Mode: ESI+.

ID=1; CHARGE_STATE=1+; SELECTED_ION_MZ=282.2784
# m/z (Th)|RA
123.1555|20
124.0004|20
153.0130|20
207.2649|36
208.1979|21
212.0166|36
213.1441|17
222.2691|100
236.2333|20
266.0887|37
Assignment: Best ion formula, uncertain: C18H36NO+. Much of the strong signal is not assigned to this ion. Retention 2092 s.

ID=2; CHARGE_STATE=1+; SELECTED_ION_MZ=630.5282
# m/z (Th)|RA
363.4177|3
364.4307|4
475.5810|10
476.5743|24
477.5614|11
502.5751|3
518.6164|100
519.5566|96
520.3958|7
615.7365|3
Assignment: Likely inorganic or metal-containing ion. Estimated probability 0.80. Retention 2096 s.

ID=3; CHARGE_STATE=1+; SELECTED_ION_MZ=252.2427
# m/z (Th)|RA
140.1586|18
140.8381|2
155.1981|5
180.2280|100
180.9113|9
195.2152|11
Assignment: Ion formula C15H30N3+; adduct and structure open. A better scan would help confirm this. Much of the strong signal is not assigned to this ion. Retention 2096 s.

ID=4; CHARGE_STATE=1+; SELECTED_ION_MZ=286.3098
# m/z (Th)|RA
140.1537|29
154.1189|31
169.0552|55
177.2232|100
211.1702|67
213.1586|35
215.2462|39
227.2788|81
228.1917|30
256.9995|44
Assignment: Best ion formula, uncertain: C18H40NO+. A better scan would help confirm this. Much of the strong signal is not assigned to this ion. Retention 2098 s.

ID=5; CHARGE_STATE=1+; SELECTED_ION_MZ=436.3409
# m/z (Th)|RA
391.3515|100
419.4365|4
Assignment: Best ion formula, uncertain: C26H46NO4+. Much of the strong signal is not assigned to this ion. Retention 2099 s.

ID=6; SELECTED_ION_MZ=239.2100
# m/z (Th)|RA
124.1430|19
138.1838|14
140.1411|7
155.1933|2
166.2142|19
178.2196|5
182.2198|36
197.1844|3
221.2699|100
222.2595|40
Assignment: Best ion formula, uncertain: C14H27N2O+. A better scan would help confirm this. Much of the strong signal is not assigned to this ion. Retention 2099 s.

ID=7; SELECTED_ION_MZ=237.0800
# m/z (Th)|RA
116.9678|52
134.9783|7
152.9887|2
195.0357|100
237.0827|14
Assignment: Likely calcium adduct ion: CaC8H21O3S+. Estimated probability 0.93. Retention 2100 s.

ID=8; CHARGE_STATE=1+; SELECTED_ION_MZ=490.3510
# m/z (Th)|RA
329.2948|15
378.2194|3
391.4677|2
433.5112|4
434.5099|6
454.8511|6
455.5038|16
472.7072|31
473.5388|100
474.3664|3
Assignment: Best ion formula, uncertain: C29H48NO5+. A better scan would help confirm this. Much of the strong signal is not assigned to this ion. Retention 2103 s.

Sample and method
Organism: Homo sapiens
Instrument: LTQ Orbitrap Velos
Study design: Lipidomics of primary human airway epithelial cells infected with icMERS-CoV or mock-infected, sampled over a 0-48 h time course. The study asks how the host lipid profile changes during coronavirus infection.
Material: primary human airway epithelial cells
Time: 12 h
Method: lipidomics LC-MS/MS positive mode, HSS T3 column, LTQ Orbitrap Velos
Treatment: icMERS-CoV infection
Dataset: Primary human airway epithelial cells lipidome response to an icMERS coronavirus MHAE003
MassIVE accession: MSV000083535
